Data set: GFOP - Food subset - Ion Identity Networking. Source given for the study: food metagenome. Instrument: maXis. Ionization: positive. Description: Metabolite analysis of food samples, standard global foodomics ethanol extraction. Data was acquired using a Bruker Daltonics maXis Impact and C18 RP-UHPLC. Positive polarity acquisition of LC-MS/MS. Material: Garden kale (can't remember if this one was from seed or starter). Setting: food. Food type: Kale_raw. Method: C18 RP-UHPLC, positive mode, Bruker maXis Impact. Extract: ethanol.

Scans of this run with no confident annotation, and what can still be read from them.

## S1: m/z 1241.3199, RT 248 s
287.0552  100 "C15H11O6+", 288.0589  15, 289.0593  3, 491.1169  3, 535.1089  68, 536.1141  17, 537.1128  3, 993.2649  10 "C48H49O23+", 994.2670  5, 1241.3209  19 "C57H61O31+ (precursor)"
ID: Tentatively COc1cc(C=CC(=O)OCC2OC(Oc3cc4c(OC5OC(COC(=O)CC(=O)O)C(O)C(O)C5O)cc(O)cc4[o+]c3-c3ccc(O)c(O)c3)C(OC3OC(CO)C(O)C(O)C3OC(=O)C=Cc3cc(OC)c(O)c(OC)c3)C(O)C2O)ccc1O or a related isomer (C57H61O31, [M]+). Confidence 0.51.
Structure candidates for C57H61O31 [M]+, most likely first: 0.39 COc1cc(C=CC(=O)OCC2OC(Oc3cc4c(OC5OC(COC(=O)CC(=O)O)C(O)C(O)C5O)cc(O)cc4[o+]c3-c3ccc(O)c(O)c3)C(OC3OC(CO)C(O)C(O)C3OC(=O)C=Cc3cc(OC)c(O)c(OC)c3)C(O)C2O)ccc1O; 0.61 none of these

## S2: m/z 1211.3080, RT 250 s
177.0551  3, 287.0551  100 "C15H11O6+", 288.0580  15, 289.0633  2, 491.1196  2, 535.1086  67, 536.1133  19, 537.1126  3, 963.2559  12 "C47H47O22+", 964.2651  6, 965.2639  3, 1211.3048  23 "C56H59O30+ (precursor)"
ID: Tentatively COc1cc(C=CC(=O)OC2C(OC3C(Oc4cc5c(OC6OC(COC(=O)CC(=O)O)C(O)C(O)C6O)cc(O)cc5[o+]c4-c4ccc(O)c(O)c4)OC(COC(=O)C=Cc4ccc(O)cc4)C(O)C3O)OC(CO)C(O)C2O)cc(OC)c1O or a related isomer (C56H59O30, [M]+). Confidence 0.53.
Structure candidates for C56H59O30 [M]+, most likely first: 0.39 COc1cc(C=CC(=O)OC2C(OC3C(Oc4cc5c(OC6OC(COC(=O)CC(=O)O)C(O)C(O)C6O)cc(O)cc5[o+]c4-c4ccc(O)c(O)c4)OC(COC(=O)C=Cc4ccc(O)cc4)C(O)C3O)OC(CO)C(O)C2O)cc(OC)c1O; 0.31 COc1cc(C=CC(=O)OCC2OC(Oc3cc4c(OC5OC(COC(=O)CC(=O)O)C(O)C(O)C5O)cc(O)cc4[o+]c3-c3ccc(O)c(O)c3)C(OC3OCC(O)C(O)C3OC(=O)C=Cc3cc(OC)c(O)c(OC)c3)C(O)C2O)ccc1O; 0.30 none of these

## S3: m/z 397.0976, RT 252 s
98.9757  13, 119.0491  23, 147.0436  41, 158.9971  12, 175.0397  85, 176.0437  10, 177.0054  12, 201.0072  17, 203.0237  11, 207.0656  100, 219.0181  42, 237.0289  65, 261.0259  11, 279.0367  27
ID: Reads as metal adduct ion. Confidence 0.56.

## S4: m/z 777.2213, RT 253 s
175.0391  6 "C10H7O3+", 207.0654  68 "C11H11O4+", 208.0681  10, 225.0761  5 "C11H13O5+", 329.0854  3, 351.1059  7, 363.0606  4, 369.1179  6 "C17H21O9+", 485.0960  4 "C13H25O19+", 553.1534  100, 554.1548  24, 555.1588  5, 569.1193  4, 777.2237  11 "C34H42NaO19+ (precursor)"
ID: Tentatively COc1cc(C=CC(=O)OC2OC(COC3OC(CO)C(O)C(O)C3O)C(OC(=O)C=Cc3cc(OC)c(O)c(OC)c3)C(O)C2O)cc(OC)c1O or a related isomer (C34H42O19, [M+Na]+). Likely class: Cinnamic acids and derivatives. Confidence 0.52.
Structure candidates for C34H42O19 [M+Na]+, most likely first: 0.21 1,2-Disinapoylgentiobiose, COc1cc(C=CC(=O)OC2OC(COC3OC(CO)C(O)C(O)C3O)C(O)C(O)C2OC(=O)C=Cc2cc(OC)c(O)c(OC)c2)cc(OC)c1O; 0.07 Sibiricose A4, COc1cc(C=CC(=O)OC2C(CO)OC(OC3(CO)OC(CO)C(O)C3OC(=O)C=Cc3cc(OC)c(O)c(OC)c3)C(O)C2O)cc(OC)c1O; 0.06 COc1cc(C=CC(=O)OCC2OC(OCC3OC(OC(=O)C=Cc4cc(OC)c(O)c(OC)c4)C(O)C(O)C3O)C(O)C(O)C2O)cc(OC)c1O; 0.04 COc1cc(C=CC(=O)OC2OC(COC3OC(CO)C(O)C(O)C3O)C(OC(=O)C=Cc3cc(OC)c(O)c(OC)c3)C(O)C2O)cc(OC)c1O; 0.04 3',6-Disinapoylsucrose, COc1cc(C=CC(=O)OCC2OC(OC3(CO)OC(CO)C(O)C3OC(=O)C=Cc3cc(OC)c(O)c(OC)c3)C(O)C(O)C2O)cc(OC)c1O; 0.58 none of these

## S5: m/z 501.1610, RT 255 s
127.0389  3, 145.0283  18 "C9H5O2+", 177.0546  100 "C10H9O3+", 178.0580  12, 195.0653  4 "C10H11O4+", 321.0963  2
ID: Likely formula C22H30O14 ([M+H-H2O]+, ion C22H29O13+). Likely class: Cinnamic acids and derivatives. Confidence 0.88.
Structure candidates for C22H30O14 [M+H-H2O]+, most likely first: 0.08 Sibiricose A5, COc1cc(C=CC(=O)OC2C(O)C(CO)OC2(CO)OC2OC(CO)C(O)C(O)C2O)ccc1O; 0.06 Arillatose B, COc1cc(C=CC(=O)OCC2OC(OC3(CO)OC(CO)C(O)C3O)C(O)C(O)C2O)ccc1O; 0.86 none of these

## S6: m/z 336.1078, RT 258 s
117.0579  13 "C8H7N+•", 128.0507  9, 129.0548  5 "C6H9O3+", 130.0653  10 "C9H8N+", 145.0516  41 "C9H7NO+•", 146.0594  10 "C9H8NO+", 160.0756  100 "C10H10NO+", 161.0799  11, 177.0539  4
ID: Tentatively COn1cc(CC2(O)C(=O)OC3C(O)COC32O)c2ccccc21 or a related isomer (C16H17NO7, [M+H]+). Confidence 0.53.
Structure candidates for C16H17NO7 [M+H]+, most likely first: 0.53 COn1cc(CC2(O)C(=O)OC3C(O)COC32O)c2ccccc21; 0.47 none of these

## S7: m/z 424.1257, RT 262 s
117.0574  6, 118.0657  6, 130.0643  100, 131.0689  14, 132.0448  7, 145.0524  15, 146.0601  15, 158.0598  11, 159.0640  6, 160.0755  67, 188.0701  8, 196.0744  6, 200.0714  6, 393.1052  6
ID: Low-mass fragments fit 130.0643 C9H8N+, 118.0657 C8H8N+. Commonly read as 130.0643 (indole methylene), though other structures fit. Formula: undetermined. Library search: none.

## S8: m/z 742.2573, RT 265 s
127.0395  4 "C6H7O3+", 145.0320  4, 177.0545  100 "C10H9O3+", 178.0591  10, 195.0653  17 "C10H11O4+", 207.0651  11 "C11H11O4+", 321.0965  10 "C16H17O7+", 329.0822  3, 331.1052  3, 339.1061  12 "C16H19O8+", 505.1338  3, 523.1426  57 "C24H27O13+", 524.1500  3, 539.1053  5
ID: Tentatively COc1cc(C=CC(=O)OC2OC(COC3OC(COC(=O)C=Cc4cc(OC)c(O)c(OC)c4)C(O)C(O)C3O)C(O)C(O)C2O)ccc1O or a related isomer (C33H40O18, [M+NH4]+). Confidence 0.52.

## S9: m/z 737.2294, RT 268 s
127.0387  3, 175.0389  11 "C10H7O3+", 207.0653  100 "C11H11O4+", 208.0688  12, 225.0757  2, 351.1079  7 "C17H19O8+", 369.1180  10 "C17H21O9+", 370.1203  2
ID: Likely formula C34H42O19 ([M+H-H2O]+, ion C34H41O18+). Likely class: Cinnamic acids and derivatives. Confidence 0.95.
Structure candidates for C34H42O19 [M+H-H2O]+, most likely first: 0.06 1,2-Disinapoylgentiobiose, COc1cc(C=CC(=O)OC2OC(COC3OC(CO)C(O)C(O)C3O)C(O)C(O)C2OC(=O)C=Cc2cc(OC)c(O)c(OC)c2)cc(OC)c1O; 0.06 3',6-Disinapoylsucrose, COc1cc(C=CC(=O)OCC2OC(OC3(CO)OC(CO)C(O)C3OC(=O)C=Cc3cc(OC)c(O)c(OC)c3)C(O)C(O)C2O)cc(OC)c1O; 0.03 COc1cc(C=CC(=O)OCC2OC(CO)(OC3OC(CO)C(O)C(OC(=O)C=Cc4cc(OC)c(O)c(OC)c4)C3O)C(O)C2O)cc(OC)c1O; 0.85 none of these

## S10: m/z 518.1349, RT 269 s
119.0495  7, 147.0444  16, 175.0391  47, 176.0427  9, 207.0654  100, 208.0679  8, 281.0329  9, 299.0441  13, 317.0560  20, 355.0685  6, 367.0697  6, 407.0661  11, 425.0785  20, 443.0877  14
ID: Candidate ion formulas, none certain: C30H20N3O6+ 0.16. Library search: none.

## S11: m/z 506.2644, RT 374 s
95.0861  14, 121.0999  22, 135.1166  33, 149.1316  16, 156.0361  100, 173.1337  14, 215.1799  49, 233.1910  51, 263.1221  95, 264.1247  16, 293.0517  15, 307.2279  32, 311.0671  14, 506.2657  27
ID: Low-mass fragments fit 149.1316 C11H17+, 135.1166 C10H15+, 95.0861 C7H11+. Formula: undetermined. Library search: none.

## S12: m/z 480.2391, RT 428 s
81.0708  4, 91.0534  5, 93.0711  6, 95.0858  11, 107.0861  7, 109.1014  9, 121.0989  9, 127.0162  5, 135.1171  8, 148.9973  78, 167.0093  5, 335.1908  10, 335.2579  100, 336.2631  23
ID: Low-mass fragments fit 135.1171 C10H15+, 109.1014 C8H13+, 107.0861 C8H11+, 95.0858 C7H11+. Formula: undetermined. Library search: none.

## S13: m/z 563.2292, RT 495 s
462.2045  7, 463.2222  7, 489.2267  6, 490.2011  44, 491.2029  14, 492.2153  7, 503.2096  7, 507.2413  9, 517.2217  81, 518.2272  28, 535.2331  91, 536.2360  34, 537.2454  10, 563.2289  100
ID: Losses from the precursor: CO to 535.2331, CH2O2 to 517.2217. Candidate ion formulas, none certain: C28H34F3N4O3S+ 0.17. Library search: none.

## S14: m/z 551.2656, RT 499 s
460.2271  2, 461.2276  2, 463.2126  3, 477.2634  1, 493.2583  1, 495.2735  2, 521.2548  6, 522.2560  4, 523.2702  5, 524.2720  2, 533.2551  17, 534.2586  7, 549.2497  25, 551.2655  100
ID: Losses from the precursor: H2O to 533.2551, CO to 523.2702, CH2O to 521.2548. Candidate ion formulas, none certain: C27H44NaO8S+ 0.73; C33H35N4O4+ 0.26. The first would be C27H44O8S as [M+Na]+. Assuming C27H44NaO8S+: peaks explained: 533.2551 C27H42NaO7S+, 523.2702 C26H44NaO7S+, 521.2548 C26H42NaO7S+, 495.2735 C25H44NaO6S+, 493.2583 C25H42NaO6S+, 477.2634 C25H42NaO5S+. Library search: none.

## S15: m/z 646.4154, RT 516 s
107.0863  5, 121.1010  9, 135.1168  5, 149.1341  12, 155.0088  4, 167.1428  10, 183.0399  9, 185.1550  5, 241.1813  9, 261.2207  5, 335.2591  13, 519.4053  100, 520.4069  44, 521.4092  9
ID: Low-mass fragments fit 167.1428 C11H19O+, 135.1168 C10H15+, 121.1010 C9H13+. Formula: undetermined. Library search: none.

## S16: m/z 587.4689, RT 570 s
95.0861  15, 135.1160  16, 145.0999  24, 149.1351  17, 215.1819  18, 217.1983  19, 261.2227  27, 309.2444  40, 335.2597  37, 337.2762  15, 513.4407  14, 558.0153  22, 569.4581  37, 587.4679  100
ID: Losses from the precursor: H2O to 569.4581. Low-mass fragments fit 135.1160 C10H15+, 95.0861 C7H11+. Formula: undetermined. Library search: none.

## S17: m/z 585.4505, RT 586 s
109.1019  8 "C8H13+", 121.1012  11 "C9H13+", 133.1018  11 "C10H13+", 135.1175  12 "C10H15+", 147.1172  13 "C11H15+", 149.1332  8 "C11H17+", 159.1174  9 "C12H15+", 215.1797  9 "C16H23+", 261.2219  10 "C18H29O+", 307.2275  21 "C19H31O3+", 335.2599  22, 493.4047  9 "C34H53O2+ (C3H8O3 lost)", 567.4421  16 "C37H59O4+ (H2O lost)", 585.4531  100 "C37H61O5+ (precursor)"
ID: Ion formula C37H61O5+; adduct and structure open. Likely class: Glycerolipids. Confidence 1.00.

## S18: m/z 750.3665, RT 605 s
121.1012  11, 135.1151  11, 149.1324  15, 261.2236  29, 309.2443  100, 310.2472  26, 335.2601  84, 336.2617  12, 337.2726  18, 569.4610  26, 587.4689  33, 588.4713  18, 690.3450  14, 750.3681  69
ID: Losses from the precursor: C2H4O2 to 690.3450. Low-mass fragments fit 149.1324 C11H17+, 121.1012 C9H13+. Formula: undetermined. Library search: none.

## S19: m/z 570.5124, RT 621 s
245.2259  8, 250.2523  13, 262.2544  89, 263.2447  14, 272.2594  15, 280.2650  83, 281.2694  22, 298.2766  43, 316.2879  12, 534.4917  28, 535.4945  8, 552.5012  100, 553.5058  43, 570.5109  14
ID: Tentative composition C34H68NO5+. The call may need more than this one scan.

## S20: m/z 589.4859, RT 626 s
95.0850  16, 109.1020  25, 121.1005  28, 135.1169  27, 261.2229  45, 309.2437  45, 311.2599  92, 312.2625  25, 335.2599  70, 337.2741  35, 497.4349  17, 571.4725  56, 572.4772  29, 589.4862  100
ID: Low-mass fragments fit 135.1169 C10H15+, 121.1005 C9H13+, 95.0850 C7H11+. Formula: undetermined. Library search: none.

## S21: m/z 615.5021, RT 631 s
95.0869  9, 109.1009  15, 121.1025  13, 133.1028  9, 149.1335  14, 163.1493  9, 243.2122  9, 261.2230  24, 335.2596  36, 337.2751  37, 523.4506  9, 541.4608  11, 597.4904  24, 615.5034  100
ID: Losses from the precursor: H2O to 597.4904. Low-mass fragments fit 109.1009 C8H13+. Formula: undetermined. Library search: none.

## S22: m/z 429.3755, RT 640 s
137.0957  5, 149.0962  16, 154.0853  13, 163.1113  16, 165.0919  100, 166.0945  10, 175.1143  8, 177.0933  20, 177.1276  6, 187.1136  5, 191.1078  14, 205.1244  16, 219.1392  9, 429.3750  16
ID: Low-mass fragments fit 149.0962 C10H13O+, 137.0957 C9H13O+. Formula: undetermined. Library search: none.

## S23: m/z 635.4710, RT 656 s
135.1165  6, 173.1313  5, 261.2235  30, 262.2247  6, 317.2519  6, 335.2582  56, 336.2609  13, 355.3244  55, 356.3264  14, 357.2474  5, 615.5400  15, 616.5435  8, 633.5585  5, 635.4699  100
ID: Low-mass fragments fit 135.1165 C10H15+. Formula: undetermined. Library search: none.

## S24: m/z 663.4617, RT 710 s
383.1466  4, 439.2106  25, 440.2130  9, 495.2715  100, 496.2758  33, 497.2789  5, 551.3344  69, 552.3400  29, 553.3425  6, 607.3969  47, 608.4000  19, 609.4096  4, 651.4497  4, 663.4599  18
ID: Losses from the precursor: C4H8 to 607.3969. Candidate ion formulas, none certain: C35H68O9P+ 0.26. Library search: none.

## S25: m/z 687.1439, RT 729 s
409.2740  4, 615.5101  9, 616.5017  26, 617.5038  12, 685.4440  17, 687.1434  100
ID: Reads as inorganic or metal-containing ion. Confidence 0.65.
